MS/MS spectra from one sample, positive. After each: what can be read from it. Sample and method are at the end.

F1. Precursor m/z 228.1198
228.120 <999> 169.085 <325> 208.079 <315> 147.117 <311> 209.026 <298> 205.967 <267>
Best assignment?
Best ion formula, uncertain: C9H19NNaO4+. This ion alone may not settle the call. tR 230 s.

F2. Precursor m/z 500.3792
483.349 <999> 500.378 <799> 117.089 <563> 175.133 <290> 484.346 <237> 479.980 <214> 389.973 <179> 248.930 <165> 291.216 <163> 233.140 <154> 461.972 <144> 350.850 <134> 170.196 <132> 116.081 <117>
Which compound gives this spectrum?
The ion is C24H54NO9+. A better scan would help confirm this. Much of the strong signal is not assigned to this ion. tR 262 s.

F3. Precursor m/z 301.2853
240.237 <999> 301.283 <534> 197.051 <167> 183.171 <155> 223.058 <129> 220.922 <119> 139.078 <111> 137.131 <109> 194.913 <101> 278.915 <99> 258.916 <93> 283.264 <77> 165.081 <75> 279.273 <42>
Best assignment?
The ion is C17H37N2O2+. A better scan would help confirm this. Much of the strong signal is not assigned to this ion. tR 278 s.

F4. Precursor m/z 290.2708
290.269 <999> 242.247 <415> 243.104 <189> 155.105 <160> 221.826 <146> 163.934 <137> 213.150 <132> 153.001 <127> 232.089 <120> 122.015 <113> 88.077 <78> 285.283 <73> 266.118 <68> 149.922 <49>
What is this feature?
Best ion formula, uncertain: C16H36NO3+. A better scan would help confirm this. tR 280 s.

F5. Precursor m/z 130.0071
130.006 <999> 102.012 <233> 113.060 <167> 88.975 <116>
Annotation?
Likely formula C3H3N3OS ([M+H]+, ion C3H4N3OS+). tR 257 s.

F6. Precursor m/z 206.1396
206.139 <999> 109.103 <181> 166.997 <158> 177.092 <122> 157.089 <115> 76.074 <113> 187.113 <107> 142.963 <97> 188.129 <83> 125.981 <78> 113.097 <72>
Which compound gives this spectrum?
The ion is C9H20NO4+. A better scan would help confirm this. tR 227 s.

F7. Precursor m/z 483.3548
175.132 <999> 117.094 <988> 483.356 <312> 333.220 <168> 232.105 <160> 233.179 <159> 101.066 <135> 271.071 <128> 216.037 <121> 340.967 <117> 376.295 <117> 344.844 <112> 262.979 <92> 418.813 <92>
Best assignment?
[M+H]+ of C24H50O9, probably PPG (8), CC(O)COC(C)COC(C)COC(C)COC(C)COC(C)COC(C)COC(C)CO. Much of the strong signal is not assigned to this ion. tR 263 s.

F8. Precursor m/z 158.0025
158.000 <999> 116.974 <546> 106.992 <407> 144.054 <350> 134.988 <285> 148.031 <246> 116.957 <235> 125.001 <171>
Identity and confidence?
Likely inorganic or metal-containing ion. A better scan would help confirm this. (p = 0.72). tR 274 s.

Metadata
Source: Homo sapiens
MS platform: maXis
Sample: clinical group: severe dental caries; material: saliva; method: C18 reverse phase, ESI positive, maXis; dentition stage: Mixed; extract: methanol-water (4:1)
Title: Children Saliva
Keywords: Saliva Childhood Caries Health
